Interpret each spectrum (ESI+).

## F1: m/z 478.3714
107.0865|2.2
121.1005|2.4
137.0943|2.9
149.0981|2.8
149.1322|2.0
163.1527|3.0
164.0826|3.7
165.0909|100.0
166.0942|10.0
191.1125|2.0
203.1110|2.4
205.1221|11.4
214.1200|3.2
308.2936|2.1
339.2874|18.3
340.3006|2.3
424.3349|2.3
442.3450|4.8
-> Tentative formulas, best first: C32H48NO2+ 0.60. Top candidate: [M+H]+ of C32H47NO2. If C32H48NO2+: fragment formulas: 442.3450 C32H44N+, 205.1221 C13H17O2+, 165.0909 C10H13O2+. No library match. Retention 7.6 min.

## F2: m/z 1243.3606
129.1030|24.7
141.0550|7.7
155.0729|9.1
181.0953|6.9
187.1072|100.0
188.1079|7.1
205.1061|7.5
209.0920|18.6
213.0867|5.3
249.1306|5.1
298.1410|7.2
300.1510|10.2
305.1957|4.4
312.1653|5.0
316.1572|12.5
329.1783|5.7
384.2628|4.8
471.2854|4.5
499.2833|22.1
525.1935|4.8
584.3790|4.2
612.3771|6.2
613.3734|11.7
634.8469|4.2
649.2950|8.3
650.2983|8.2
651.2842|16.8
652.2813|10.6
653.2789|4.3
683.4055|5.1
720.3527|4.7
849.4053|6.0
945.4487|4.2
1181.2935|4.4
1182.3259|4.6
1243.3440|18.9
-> Small ions: 141.0550 C7H9O3+, 129.1030 C6H13N2O+. No formula scored well. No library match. Retention 5.5 min.

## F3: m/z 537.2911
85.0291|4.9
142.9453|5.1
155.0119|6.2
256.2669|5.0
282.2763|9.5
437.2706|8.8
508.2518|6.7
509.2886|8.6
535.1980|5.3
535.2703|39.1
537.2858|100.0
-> Ion formula probably C33H37N4O3+. Retention 12.5 min.

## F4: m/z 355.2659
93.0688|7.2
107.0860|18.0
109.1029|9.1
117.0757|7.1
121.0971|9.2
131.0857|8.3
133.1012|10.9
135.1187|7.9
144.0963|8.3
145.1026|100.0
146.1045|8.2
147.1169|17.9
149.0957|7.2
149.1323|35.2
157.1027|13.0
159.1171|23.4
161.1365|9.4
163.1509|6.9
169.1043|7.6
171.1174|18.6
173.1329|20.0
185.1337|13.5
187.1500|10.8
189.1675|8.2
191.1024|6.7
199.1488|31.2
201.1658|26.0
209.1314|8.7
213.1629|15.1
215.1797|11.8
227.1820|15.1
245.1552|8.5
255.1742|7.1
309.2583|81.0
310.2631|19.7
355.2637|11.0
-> Ion formula C24H35O2+; adduct and structure open. May be an in-source fragment. Confidence 1.00. Retention 6.2 min.
Peaks: 355.2637 = C24H35O2+ precursor; 309.2583 = C23H33+ loss of CH2O2; 255.1742 = C18H23O+; 215.1797 = C16H23+; 213.1629 = C16H21+; 199.1488 = C15H19+; 173.1329 = C13H17+; 171.1174 = C13H15+; 159.1171 = C12H15+; 149.1323 = C11H17+; 149.0957 = C10H13O+; 147.1169 = C11H15+; 133.1012 = C10H13+; 131.0857 = C10H11+; 107.0860 = C8H11+

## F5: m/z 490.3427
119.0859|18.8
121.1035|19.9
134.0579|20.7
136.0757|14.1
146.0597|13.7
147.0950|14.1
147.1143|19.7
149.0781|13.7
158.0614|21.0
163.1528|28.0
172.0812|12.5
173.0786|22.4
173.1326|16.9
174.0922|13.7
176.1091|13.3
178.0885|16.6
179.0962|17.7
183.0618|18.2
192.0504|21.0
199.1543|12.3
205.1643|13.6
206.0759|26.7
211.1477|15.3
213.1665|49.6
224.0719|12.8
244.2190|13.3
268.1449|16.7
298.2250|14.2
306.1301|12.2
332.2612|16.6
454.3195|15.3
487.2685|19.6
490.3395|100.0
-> Small ions: 173.1326 C13H17+, 136.0757 C8H10NO+, 119.0859 C9H11+. No formula scored well. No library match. Retention 11.4 min.

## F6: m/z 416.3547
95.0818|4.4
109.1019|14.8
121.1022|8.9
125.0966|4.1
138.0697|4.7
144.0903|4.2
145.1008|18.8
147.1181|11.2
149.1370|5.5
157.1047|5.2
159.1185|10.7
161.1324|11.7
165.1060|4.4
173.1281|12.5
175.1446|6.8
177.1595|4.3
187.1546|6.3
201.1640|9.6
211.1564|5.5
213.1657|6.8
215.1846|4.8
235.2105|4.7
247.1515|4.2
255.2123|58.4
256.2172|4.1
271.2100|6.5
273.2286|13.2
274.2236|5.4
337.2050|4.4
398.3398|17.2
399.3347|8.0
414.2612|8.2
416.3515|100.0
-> Ion formula C27H46NO2+; adduct and structure open. Retention 5.7 min.

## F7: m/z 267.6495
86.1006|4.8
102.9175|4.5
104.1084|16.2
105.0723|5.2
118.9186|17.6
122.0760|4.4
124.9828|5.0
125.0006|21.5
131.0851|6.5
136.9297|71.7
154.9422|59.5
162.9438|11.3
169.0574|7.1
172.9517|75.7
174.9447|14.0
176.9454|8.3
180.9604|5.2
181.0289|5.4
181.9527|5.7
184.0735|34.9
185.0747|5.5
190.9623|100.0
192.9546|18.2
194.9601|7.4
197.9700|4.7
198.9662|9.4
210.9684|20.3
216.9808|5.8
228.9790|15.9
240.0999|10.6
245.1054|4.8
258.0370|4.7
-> Likely inorganic or metal-containing ion. This scan alone may not settle the call. Confidence 0.78. Retention 7.1 min.

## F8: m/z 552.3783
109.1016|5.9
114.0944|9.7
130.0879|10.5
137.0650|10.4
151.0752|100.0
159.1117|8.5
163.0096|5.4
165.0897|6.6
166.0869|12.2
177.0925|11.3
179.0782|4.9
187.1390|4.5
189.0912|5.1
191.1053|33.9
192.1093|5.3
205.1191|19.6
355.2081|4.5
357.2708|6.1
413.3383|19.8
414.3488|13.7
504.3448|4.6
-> Small ions: 166.0869 C9H12NO2+, 109.1016 C8H13+. No formula scored well. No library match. Retention 7.6 min.

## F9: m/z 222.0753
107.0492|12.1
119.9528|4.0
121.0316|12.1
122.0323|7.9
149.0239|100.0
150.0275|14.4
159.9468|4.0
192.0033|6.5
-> Ion formula probably C9H13NNaO4+. Confidence 0.67. Retention 5.3 min.
Peaks: 149.0239 = C8H5O3+ loss of CH8NNaO; 107.0492 = C7H7O+

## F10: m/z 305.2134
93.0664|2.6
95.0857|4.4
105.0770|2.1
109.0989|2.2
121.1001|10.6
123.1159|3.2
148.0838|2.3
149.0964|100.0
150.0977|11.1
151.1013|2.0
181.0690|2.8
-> Ion formula probably C19H29O3+. This spectrum alone may not be enough to confirm it. Confidence 0.80. Retention 8.5 min.
Peaks: 149.0964 = C10H13O+; 95.0857 = C7H11+

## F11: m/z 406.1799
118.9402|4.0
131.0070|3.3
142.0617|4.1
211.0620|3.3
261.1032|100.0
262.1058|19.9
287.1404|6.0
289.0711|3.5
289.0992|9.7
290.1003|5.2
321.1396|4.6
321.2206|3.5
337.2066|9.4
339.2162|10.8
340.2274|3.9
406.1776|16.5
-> Tentative formulas, best first: C18H29N3NaO4S+ 0.09. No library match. Retention 3.1 min.

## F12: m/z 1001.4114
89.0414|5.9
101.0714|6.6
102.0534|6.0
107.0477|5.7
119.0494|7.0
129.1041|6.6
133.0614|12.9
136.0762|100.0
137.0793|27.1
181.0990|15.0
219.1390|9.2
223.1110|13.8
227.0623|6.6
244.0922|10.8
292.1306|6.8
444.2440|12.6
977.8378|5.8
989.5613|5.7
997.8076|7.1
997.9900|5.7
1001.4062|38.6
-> Small ions: 136.0762 C8H10NO+, 101.0714 C4H9N2O+. No formula scored well. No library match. Retention 2.0 min.

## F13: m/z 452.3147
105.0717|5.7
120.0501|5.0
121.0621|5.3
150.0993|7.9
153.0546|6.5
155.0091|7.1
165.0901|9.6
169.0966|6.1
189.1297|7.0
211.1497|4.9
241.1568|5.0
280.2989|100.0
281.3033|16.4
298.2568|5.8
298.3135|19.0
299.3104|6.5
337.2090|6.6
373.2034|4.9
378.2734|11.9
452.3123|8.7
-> Tentatively the lipid LPE O-17:1 (C22H46NO6P, [M+H]+). This scan alone may not settle the call. Confidence 0.51. Retention 8.0 min.
Peaks: 452.3123 = C22H47NO6P+ precursor; 280.2989 = C19H38N+; 241.1568 = C10H26O4P+; 165.0901 = C10H13O2+; 153.0546 = C8H9O3+

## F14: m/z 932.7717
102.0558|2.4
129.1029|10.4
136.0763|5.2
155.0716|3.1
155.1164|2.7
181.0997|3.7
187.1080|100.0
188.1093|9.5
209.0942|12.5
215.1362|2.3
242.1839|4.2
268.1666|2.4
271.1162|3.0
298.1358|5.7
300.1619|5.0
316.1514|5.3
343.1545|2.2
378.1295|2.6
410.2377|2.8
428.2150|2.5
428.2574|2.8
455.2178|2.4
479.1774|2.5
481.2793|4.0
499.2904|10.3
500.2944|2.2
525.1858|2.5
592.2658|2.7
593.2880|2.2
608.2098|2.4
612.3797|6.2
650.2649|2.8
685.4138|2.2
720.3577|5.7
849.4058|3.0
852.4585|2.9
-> Small ions: 136.0763 C8H10NO+, 129.1029 C6H13N2O+. No formula scored well. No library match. Retention 5.5 min.

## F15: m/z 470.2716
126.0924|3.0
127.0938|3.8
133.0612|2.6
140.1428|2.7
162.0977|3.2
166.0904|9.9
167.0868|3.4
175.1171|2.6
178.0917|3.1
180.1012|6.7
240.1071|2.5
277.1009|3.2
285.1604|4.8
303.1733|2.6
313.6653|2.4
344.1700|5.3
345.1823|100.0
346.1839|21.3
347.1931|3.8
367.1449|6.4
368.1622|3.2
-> Ion formula probably C31H36NO3+. May be an in-source fragment. Retention 3.1 min.

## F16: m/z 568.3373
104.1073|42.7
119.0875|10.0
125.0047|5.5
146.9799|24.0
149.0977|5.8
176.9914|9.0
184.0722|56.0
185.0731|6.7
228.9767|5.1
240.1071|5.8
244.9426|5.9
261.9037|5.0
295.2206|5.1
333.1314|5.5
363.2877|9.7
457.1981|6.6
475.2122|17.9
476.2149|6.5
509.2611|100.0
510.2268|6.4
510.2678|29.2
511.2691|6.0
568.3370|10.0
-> Neutral losses: C3H9N to 509.2611. Small ions: 104.1073 C5H14NO+. No formula scored well. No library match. Retention 7.4 min.

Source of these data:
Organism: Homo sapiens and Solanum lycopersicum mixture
Acquired on: maXis
Study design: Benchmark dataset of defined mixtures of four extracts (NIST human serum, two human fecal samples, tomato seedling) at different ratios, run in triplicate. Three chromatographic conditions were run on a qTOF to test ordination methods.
Preparation in this study: Extraction in 70/30 MeOH/water, Oasis HLB SPE, resuspension with amitriptyline internal standard. UHPLC on Kinetex C18 or C18 polar columns, Maxis II qTOF, positive mode, triplicate injections.
Material: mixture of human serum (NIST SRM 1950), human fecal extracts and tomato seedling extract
Extract: 70/30 methanol/water, SPE Oasis HLB
Serum percent: 50
Dataset: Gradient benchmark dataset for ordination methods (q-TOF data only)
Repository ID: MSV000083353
